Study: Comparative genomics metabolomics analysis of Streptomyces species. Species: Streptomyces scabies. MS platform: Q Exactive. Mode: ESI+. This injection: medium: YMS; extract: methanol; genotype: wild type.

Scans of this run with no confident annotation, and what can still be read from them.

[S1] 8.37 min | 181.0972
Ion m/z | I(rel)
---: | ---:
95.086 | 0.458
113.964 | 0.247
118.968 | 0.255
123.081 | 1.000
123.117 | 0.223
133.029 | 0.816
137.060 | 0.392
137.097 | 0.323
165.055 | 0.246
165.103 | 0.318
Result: Best ion formula, uncertain: C9H13N2O2+.

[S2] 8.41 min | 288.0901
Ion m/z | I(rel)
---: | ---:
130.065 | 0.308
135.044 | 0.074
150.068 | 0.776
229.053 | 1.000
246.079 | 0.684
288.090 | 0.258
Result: Best ion formula, uncertain: C12H18NO5S+. A better scan would help confirm this. Estimated probability 0.86.
Fragment ions: m/z 130.065 C9H8N+ | m/z 135.044 C8H7O2+ | m/z 150.068 C9H10O2+• | m/z 229.053 C10H13O4S+ (C2H5NO lost) | m/z 246.079 C10H16NO4S+ (C2H2O lost) | m/z 288.090 precursor

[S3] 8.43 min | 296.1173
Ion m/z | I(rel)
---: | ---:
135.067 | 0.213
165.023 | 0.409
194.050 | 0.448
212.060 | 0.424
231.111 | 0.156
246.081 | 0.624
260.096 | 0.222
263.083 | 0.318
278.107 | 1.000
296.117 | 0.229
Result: Best ion formula, uncertain: C12H18N5O2S+. Estimated probability 0.81.
Fragment ions: m/z 135.067 C6H7N4+ | m/z 165.023 C6H5N4S+ | m/z 194.050 C7H8N5S+ | m/z 212.060 C7H10N5OS+ (C5H8O lost) | m/z 231.111 C11H13N5O+• | m/z 246.081 C11H12N5S+ (CH6O2 lost) | m/z 260.096 C12H14N5S+ (2 H2O lost) | m/z 263.083 C11H13N5OS+• | m/z 278.107 C12H16N5OS+ (H2O lost) | m/z 296.117 precursor

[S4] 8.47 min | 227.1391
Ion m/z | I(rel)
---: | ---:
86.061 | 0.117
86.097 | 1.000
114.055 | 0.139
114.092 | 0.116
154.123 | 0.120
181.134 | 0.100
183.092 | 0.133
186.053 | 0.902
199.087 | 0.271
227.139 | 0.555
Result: Ion C11H19N2O3+, likely [M+H]+ of C11H18N2O3; structure open. Likely class: Carboxylic acids and derivatives. A better scan would help confirm this. Estimated probability 0.85.
Ranked candidates for C11H18N2O3 [M+H]+: cyclo(2-Hydroxy-Pro-Leu), CC(C)CC1NC(=O)C2(O)CCCN2C1=O, p=0.08 | CC(C)C(NC(=O)C1CCC=CN1)C(=O)O (in silico), p=0.04 | Staphyloamide A, CCC(C)C1NC(=O)C2(O)CCCN2C1=O, p=0.03 | something else, p=0.85
Fragment ions: m/z 86.061 C4H8NO+ | m/z 86.097 C5H12N+ | m/z 114.055 C5H8NO2+ | m/z 114.092 C6H12NO+ | m/z 154.123 C9H16NO+ (C2H3NO2 lost) | m/z 181.134 C10H17N2O+ (CH2O2 lost) | m/z 227.139 precursor

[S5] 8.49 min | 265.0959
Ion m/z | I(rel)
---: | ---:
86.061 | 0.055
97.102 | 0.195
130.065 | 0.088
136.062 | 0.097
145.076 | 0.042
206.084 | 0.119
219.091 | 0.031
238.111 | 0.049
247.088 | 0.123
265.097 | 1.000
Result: Best ion formula, uncertain: C16H13N2O2+. Estimated probability 0.70.
Fragment ions: m/z 130.065 C9H8N+ | m/z 145.076 C9H9N2+ | m/z 206.084 C14H10N2+• | m/z 219.091 C15H11N2+ (CH2O2 lost) | m/z 247.088 C16H11N2O+ (H2O lost) | m/z 265.097 precursor

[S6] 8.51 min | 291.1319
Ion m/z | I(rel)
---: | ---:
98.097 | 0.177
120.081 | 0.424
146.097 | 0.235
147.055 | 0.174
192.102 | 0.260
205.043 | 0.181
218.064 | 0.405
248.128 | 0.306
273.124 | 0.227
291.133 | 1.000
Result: Low-mass fragments fit 147.055 C8H7N2O+, 146.097 C10H12N+, 120.081 C8H10N+, 98.097 C6H12N+. No confident formula. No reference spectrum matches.

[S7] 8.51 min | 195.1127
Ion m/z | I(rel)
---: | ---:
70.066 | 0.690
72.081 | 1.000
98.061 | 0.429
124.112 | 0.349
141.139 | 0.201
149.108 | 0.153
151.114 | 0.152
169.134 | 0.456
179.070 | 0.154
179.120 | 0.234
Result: Ion C10H15N2O2+, likely [M+H]+ of C10H14N2O2; structure open. Estimated probability 0.86.
Fragment ions: m/z 70.066 C4H8N+ | m/z 72.081 C4H10N+ | m/z 98.061 C5H8NO+ (C5H7NO lost) | m/z 124.112 C8H14N+ (C2HNO2 lost) | m/z 149.108 C9H13N2+ (CH2O2 lost)

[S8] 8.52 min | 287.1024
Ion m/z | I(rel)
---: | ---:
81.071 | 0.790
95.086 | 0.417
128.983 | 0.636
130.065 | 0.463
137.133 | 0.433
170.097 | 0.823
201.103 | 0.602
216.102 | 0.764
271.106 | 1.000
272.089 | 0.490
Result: Losses from the precursor: C3H2O3 to 201.103. Low-mass fragments fit 170.097 C12H12N+, 130.065 C9H8N+, 95.086 C7H11+. No confident formula. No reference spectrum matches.

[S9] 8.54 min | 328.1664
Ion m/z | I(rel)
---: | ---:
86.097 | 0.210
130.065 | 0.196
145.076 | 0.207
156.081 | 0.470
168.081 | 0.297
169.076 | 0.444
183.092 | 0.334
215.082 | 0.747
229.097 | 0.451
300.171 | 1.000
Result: Ion C18H22N3O3+, likely [M+H]+ of C18H21N3O3; structure open. Estimated probability 0.80.
Ranked candidates for C18H21N3O3 [M+H]+: CC(C)C1NCC2c3[nH]c4ccccc4c3CC(C(=O)O)N2C1=O (in silico), p=0.12 | something else, p=0.88
Fragment ions: m/z 86.097 C5H12N+ | m/z 130.065 C9H8N+ | m/z 145.076 C9H9N2+ | m/z 156.081 C11H10N+ | m/z 168.081 C12H10N+ | m/z 169.076 C11H9N2+ | m/z 183.092 C12H11N2+ | m/z 215.082 C12H11N2O2+ | m/z 229.097 C13H13N2O2+ (C5H9NO lost) | m/z 300.171 C17H22N3O2+ (CO lost)

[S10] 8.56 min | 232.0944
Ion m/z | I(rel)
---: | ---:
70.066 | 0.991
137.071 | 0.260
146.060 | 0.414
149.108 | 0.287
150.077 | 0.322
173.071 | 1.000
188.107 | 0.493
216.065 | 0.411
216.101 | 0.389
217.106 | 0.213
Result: Best ion formula, uncertain: C11H15NNaO3+. This ion alone may not settle the call.

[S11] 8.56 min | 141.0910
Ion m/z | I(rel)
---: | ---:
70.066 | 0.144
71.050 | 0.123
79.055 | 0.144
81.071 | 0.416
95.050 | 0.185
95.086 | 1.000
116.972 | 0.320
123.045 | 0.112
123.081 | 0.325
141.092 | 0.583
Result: Losses from the precursor: H2O to 123.081, CH2O2 to 95.086, C2H6O to 95.050, C2H4O2 to 81.071. Low-mass fragments fit 123.081 C8H11O+, 95.086 C7H11+, 95.050 C6H7O+. No confident formula. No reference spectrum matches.

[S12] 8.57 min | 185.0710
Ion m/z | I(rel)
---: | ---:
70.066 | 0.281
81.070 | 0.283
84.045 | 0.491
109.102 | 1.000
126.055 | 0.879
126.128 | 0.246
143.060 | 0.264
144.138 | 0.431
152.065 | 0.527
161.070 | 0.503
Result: Losses from the precursor: C2H2O to 143.060. Low-mass fragments fit 109.102 C8H13+, 84.045 C4H6NO+, 81.070 C6H9+. No confident formula. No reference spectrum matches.

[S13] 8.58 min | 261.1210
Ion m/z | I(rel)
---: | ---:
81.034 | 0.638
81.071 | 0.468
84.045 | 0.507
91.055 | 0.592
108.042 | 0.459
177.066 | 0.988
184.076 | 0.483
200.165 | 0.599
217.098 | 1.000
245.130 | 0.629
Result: Low-mass fragments fit 91.055 C7H7+, 84.045 C4H6NO+. No confident formula. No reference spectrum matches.

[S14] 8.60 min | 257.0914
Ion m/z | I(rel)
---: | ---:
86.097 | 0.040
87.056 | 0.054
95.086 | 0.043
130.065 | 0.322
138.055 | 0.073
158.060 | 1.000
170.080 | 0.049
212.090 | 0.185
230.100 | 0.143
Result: Best ion formula, uncertain: C14H13N2O3+. A better scan would help confirm this. Estimated probability 0.89.
Fragment ions: m/z 87.056 C3H7N2O+ | m/z 130.065 C9H8N+ | m/z 138.055 C7H8NO2+ | m/z 158.060 C10H8NO+ (C4H5NO2 lost)

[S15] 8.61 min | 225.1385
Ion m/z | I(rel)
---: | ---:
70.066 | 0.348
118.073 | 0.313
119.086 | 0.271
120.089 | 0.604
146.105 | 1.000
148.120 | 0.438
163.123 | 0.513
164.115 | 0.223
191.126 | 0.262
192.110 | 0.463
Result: The ion is C15H17N2+. A better scan would help confirm this. Much of the strong signal is not assigned to this ion.
